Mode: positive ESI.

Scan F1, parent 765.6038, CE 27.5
60.082:6, 67.055:5 "C5H7+",
69.071:3 "C5H9+", 74.097:3,
81.071:7 "C6H9+", 83.086:6 "C6H11+",
85.067:4, 90.977:3,
95.086:9 "C7H11+", 97.006:8,
97.009:9, 97.102:3 "C7H13+",
100.113:2, 102.128:80,
103.132:7, 109.102:4 "C8H13+",
120.071:2, 121.102:3,
123.118:3, 135.117:6 "C10H15+",
149.133:3, 228.980:2,
228.990:3, 237.222:5 "C16H29O+",
273.056:2, 435.456:2,
463.379:3, 489.395:20,
511.377:32 "C31H52NaO4+", 544.801:3,
547.473:12, 557.975:2,
569.455:11 "C35H62NaO4+", 608.589:3,
742.451:2, 765.602:100 "C47H82NaO6+ precursor"
ID: Ion formula probably C47H82NaO6+. Class: Glycerolipids. Another ion of the same compound would help confirm this. Confidence 0.85. Elutes at 916 s.

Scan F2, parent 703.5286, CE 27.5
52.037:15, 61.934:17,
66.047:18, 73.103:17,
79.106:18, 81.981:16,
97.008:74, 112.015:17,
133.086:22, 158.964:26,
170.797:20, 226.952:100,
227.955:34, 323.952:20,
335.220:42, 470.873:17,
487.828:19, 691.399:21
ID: Ion formula C41H76KO6+; adduct and structure open. Another ion of the same compound would help confirm this. Some main peaks are unassigned, so the spectrum may be mixed. Elutes at 891 s.

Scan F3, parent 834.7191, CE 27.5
67.055:33 "C5H7+", 69.071:24 "C5H9+",
71.086:16 "C5H11+", 81.071:49 "C6H9+",
83.086:45 "C6H11+", 85.102:12 "C6H13+",
93.071:11 "C7H9+", 95.086:60 "C7H11+",
97.102:35 "C7H13+", 107.086:12 "C8H11+",
109.102:47 "C8H13+", 111.117:15 "C8H15+",
121.102:36 "C9H13+", 123.117:30 "C9H15+",
125.096:15 "C8H13O+", 135.117:36 "C10H15+",
137.133:20 "C10H17+", 141.128:13 "C9H17O+",
149.133:15 "C11H17+", 155.107:30 "C9H15O2+",
205.196:10 "C15H25+", 217.195:11 "C16H25+",
219.211:10 "C16H27+", 223.206:20 "C15H27O+",
233.191:11 "C16H25O+", 235.206:12 "C16H27O+",
237.222:22 "C16H29O+", 251.201:35 "C16H27O2+",
311.258:23 "C19H35O3+", 521.458:20 "C33H61O4+",
535.436:15 "C33H59O5+", 545.457:17 "C35H61O4+",
547.474:60 "C35H63O4+", 549.489:47 "C35H65O4+",
561.453:62 "C35H61O5+", 563.468:100 "C35H63O5+"
ID: Ion formula probably C51H96NO7+. Elutes at 917 s.

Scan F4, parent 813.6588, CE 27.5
57.071:2 "C4H9+", 61.935:1,
64.961:1, 64.975:1,
71.086:2 "C5H11+", 81.071:3 "C6H9+",
83.086:2 "C6H11+", 95.086:4 "C7H11+",
97.006:7, 97.102:1 "C7H13+",
103.132:1, 109.102:1 "C8H13+",
112.035:1, 216.923:1,
259.121:1, 265.178:4 "C14H26NaO3+",
285.244:1 "C17H33O3+", 291.193:1 "C16H28NaO3+",
293.209:26 "C16H30NaO3+", 319.225:4 "C18H32NaO3+",
444.470:1, 521.460:3 "C33H61O4+",
523.467:1, 543.439:3 "C33H60NaO4+",
557.418:15 "C33H58NaO5+", 559.435:11 "C33H60NaO5+",
579.009:1, 585.450:9 "C35H62NaO5+",
587.465:4, 633.143:2,
758.158:1, 813.659:100 "C49H90NaO7+ precursor"
ID: Ion formula probably C49H90NaO7+. Elutes at 894 s.

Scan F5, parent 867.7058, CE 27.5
67.055:1, 69.071:1 "C5H9+",
81.071:2 "C6H9+", 83.086:2 "C6H11+",
95.086:2 "C7H11+", 97.008:4,
97.102:1, 109.102:1,
111.117:1, 121.102:2 "C9H13+",
135.117:1, 137.133:1,
149.133:1, 226.953:1,
237.222:2 "C16H29O+", 293.210:1,
295.226:1, 311.259:2 "C19H35O3+",
320.228:1, 321.241:19 "C18H34NaO3+",
337.275:2 "C21H37O3+", 547.474:5,
569.455:5 "C35H62NaO4+", 573.489:3,
585.451:2 "C35H62NaO5+", 587.467:1,
612.469:1, 613.481:36 "C37H66NaO5+",
641.514:1, 867.706:100 "C53H96NaO7+ precursor"
ID: Ion formula probably C53H96NaO7+. Elutes at 874 s.

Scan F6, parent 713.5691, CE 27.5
57.071:5 "C4H9+", 67.055:3 "C5H7+",
69.071:3 "C5H9+", 71.086:3 "C5H11+",
81.071:4 "C6H9+", 83.086:5 "C6H11+",
93.071:2 "C7H9+", 95.086:6 "C7H11+",
97.007:3, 97.102:4 "C7H13+",
99.081:2 "C6H11O+", 107.086:2 "C8H11+",
109.102:3 "C8H13+", 111.117:2 "C8H15+",
121.102:4 "C9H13+", 123.117:3 "C9H15+",
125.097:2 "C8H13O+", 135.117:7 "C10H15+",
409.332:2, 431.314:3 "C25H44NaO4+",
435.348:15, 437.364:6 "C27H49O4+",
457.330:14 "C27H46NaO4+", 459.346:7 "C27H48NaO4+",
463.380:2, 465.395:6,
487.377:5 "C29H52NaO4+", 521.457:10,
543.440:7 "C33H60NaO4+", 549.489:5,
571.472:3 "C35H64NaO4+", 575.506:3,
597.487:2 "C37H66NaO4+", 603.535:2 "C37H72NaO4+",
625.517:2, 713.570:100 "C43H78NaO6+ precursor"
ID: Ion formula probably C43H78NaO6+. Elutes at 914 s.

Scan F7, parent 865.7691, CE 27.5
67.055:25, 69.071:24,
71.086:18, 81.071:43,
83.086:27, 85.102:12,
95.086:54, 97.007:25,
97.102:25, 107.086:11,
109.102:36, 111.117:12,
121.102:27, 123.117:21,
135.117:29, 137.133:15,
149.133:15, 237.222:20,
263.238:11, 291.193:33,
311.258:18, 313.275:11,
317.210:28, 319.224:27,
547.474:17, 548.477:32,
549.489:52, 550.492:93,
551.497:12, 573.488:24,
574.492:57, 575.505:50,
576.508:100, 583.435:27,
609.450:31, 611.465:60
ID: Ion formula C53H102NO7+; adduct and structure open. Class: Glycerolipids. The selected precursor is its M+1 isotope peak. Confidence 0.95. Elutes at 926 s.

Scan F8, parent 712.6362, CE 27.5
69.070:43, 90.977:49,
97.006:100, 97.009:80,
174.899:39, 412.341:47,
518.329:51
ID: Ion formula probably C43H84NO6+. The selected precursor is its M+2 isotope peak. Elutes at 899 s.

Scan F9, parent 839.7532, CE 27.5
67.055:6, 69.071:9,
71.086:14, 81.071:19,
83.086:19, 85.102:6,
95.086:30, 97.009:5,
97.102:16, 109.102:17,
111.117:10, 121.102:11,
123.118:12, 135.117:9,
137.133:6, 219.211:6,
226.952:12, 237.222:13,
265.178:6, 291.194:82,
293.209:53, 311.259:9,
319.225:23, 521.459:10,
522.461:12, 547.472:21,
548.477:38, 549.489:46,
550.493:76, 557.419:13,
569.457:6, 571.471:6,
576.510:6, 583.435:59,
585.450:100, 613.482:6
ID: Ion formula C51H100NO7+; adduct and structure open. The selected precursor is its M+1 isotope peak. The spectrum may be mixed. Elutes at 919 s.

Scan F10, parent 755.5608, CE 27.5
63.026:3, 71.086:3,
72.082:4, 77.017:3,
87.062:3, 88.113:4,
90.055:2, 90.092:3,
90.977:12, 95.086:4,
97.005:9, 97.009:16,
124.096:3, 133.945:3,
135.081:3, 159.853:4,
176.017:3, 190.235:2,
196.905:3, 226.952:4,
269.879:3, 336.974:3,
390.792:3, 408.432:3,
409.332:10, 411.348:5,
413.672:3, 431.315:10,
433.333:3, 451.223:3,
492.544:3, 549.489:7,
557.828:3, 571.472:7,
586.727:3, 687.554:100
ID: Ion formula C45H80KO6+; adduct and structure open. Another ion of the same compound would help confirm this. Elutes at 899 s.

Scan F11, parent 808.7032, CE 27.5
57.071:21 "C4H9+", 67.055:14 "C5H7+",
69.071:15 "C5H9+", 71.086:22 "C5H11+",
81.071:23 "C6H9+", 83.086:30 "C6H11+",
85.102:10 "C6H13+", 95.086:43 "C7H11+",
97.008:10, 97.102:28 "C7H13+",
99.081:15 "C6H11O+", 109.102:34 "C8H13+",
111.117:13 "C8H15+", 121.102:15 "C9H13+",
123.117:24 "C9H15+", 127.112:8 "C8H15O+",
133.102:9 "C10H13+", 135.117:15 "C10H15+",
137.133:11 "C10H17+", 149.133:9 "C11H17+",
151.149:8 "C11H19+", 209.191:9 "C14H25O+",
216.923:18, 217.195:10 "C16H25+",
226.952:10, 235.206:8 "C16H27O+",
237.222:9 "C16H29O+", 243.196:8 "C14H27O3+",
264.929:12, 271.227:10 "C16H31O3+",
521.458:80 "C33H61O4+", 535.437:100 "C33H59O5+",
537.452:33 "C33H61O5+", 549.488:37 "C35H65O4+",
563.466:19, 565.484:26 "C35H65O5+"
ID: Ion formula probably C49H94NO7+. Elutes at 902 s.

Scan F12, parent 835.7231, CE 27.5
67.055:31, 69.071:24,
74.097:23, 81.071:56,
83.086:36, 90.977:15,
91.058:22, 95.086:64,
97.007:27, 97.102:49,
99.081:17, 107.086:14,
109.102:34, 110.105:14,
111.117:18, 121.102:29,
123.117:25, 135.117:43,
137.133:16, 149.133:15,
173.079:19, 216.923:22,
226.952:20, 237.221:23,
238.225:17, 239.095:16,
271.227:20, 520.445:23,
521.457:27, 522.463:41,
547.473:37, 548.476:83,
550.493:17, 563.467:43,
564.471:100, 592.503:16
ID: Ion formula C51H96NO7+; adduct and structure open. Class: Glycerolipids. The selected precursor is its M+1 isotope peak. Confidence 0.92. Elutes at 870 s.

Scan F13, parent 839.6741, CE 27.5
67.055:2 "C5H7+", 69.071:3 "C5H9+",
71.086:2 "C5H11+", 81.071:5 "C6H9+",
83.086:4 "C6H11+", 95.086:6 "C7H11+",
97.006:4, 97.102:3 "C7H13+",
109.102:3 "C8H13+", 111.117:2 "C8H15+",
121.102:2 "C9H13+", 123.117:2 "C9H15+",
135.117:2 "C10H15+", 149.133:1,
219.212:1 "C16H27+", 226.952:2,
237.222:3 "C16H29O+", 265.178:2 "C14H26NaO3+",
291.194:15 "C16H28NaO3+", 293.209:15 "C16H30NaO3+",
311.259:1 "C19H35O3+", 319.225:5 "C18H32NaO3+",
522.461:1, 547.473:5,
548.477:7, 549.489:8,
550.493:12, 557.419:4 "C33H58NaO5+",
563.468:1, 569.456:1 "C35H62NaO4+",
571.470:1 "C35H64NaO4+", 583.435:11 "C35H60NaO5+",
585.451:27 "C35H62NaO5+", 611.466:2 "C37H64NaO5+",
613.481:2 "C37H66NaO5+", 839.675:100 "C51H92NaO7+ precursor"
ID: Ion formula probably C51H92NaO7+. Elutes at 914 s.

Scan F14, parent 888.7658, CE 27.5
67.055:21 "C5H7+", 69.071:19 "C5H9+",
71.086:6 "C5H11+", 79.055:7 "C6H7+",
81.071:35 "C6H9+", 83.086:29 "C6H11+",
85.102:5 "C6H13+", 93.070:10 "C7H9+",
95.086:39 "C7H11+", 97.007:30,
97.102:21 "C7H13+", 107.086:13 "C8H11+",
109.102:22 "C8H13+", 111.117:12 "C8H15+",
121.102:36 "C9H13+", 123.117:18 "C9H15+",
135.117:27 "C10H15+", 137.133:8 "C10H17+",
147.117:7 "C11H15+", 149.133:15 "C11H17+",
159.117:6 "C12H15+", 161.133:9 "C12H17+",
163.149:7 "C12H19+", 216.923:8,
218.920:8, 226.952:16,
237.222:14 "C16H29O+", 261.222:17 "C18H29O+",
265.253:15 "C18H33O+", 279.232:30 "C18H31O2+",
547.473:8 "C35H63O4+", 549.489:16 "C35H65O4+",
573.490:5 "C37H65O4+", 575.505:100 "C37H67O4+",
589.484:53 "C37H65O5+", 617.515:43 "C39H69O5+"
ID: Ion formula probably C55H102NO7+. Elutes at 920 s.

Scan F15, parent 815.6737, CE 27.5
57.071:2 "C4H9+", 69.071:1 "C5H9+",
71.086:2 "C5H11+", 81.071:2 "C6H9+",
83.086:2 "C6H11+", 85.102:2 "C6H13+",
87.027:2, 95.086:2 "C7H11+",
97.006:2, 97.009:1,
97.102:2 "C7H13+", 109.102:2 "C8H13+",
121.102:2 "C9H13+", 123.117:2 "C9H15+",
135.117:2 "C10H15+", 158.965:1,
161.046:3 "C6H9O5+", 267.193:5 "C14H28NaO3+",
283.228:1 "C17H31O3+", 293.209:7,
295.225:3 "C16H32NaO3+", 311.259:3 "C19H35O3+",
313.275:1 "C19H37O3+", 458.379:1,
521.458:3, 523.473:2,
543.440:2 "C33H60NaO4+", 549.490:3,
559.435:19 "C33H60NaO5+", 561.450:9 "C33H62NaO5+",
571.473:5 "C35H64NaO4+", 578.525:1,
587.466:5 "C35H64NaO5+", 589.480:2 "C35H66NaO5+",
705.292:1, 815.674:100 "C49H92NaO7+ precursor"
ID: Ion formula probably C49H92NaO7+. Elutes at 915 s.

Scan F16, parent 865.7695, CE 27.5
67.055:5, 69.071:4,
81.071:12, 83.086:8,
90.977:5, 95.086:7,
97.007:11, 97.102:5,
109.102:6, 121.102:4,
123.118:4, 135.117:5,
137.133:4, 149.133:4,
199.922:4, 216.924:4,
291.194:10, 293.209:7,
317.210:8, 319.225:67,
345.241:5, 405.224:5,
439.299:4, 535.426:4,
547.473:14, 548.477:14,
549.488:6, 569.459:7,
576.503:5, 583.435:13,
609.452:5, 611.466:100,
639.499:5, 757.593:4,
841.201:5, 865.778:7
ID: Fragments with one fitting formula: 109.102 C8H13+, 95.086 C7H11+, 83.086 C6H11+, 81.071 C6H9+. Elutes at 878 s.

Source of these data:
Organism: Homo sapiens
Mass spectrometer: Thermo Q Exactive Orbitrap
Preparation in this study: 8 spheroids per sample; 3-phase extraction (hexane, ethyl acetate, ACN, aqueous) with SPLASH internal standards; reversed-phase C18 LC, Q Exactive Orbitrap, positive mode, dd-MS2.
Run details: method: hexane phase; reversed phase C18; positive mode; strain: TERT-hWA; treatment: adipogenic differentiation cocktail; time: day 12; extract: hexane phase; material: Adipocyte spheroids
Study: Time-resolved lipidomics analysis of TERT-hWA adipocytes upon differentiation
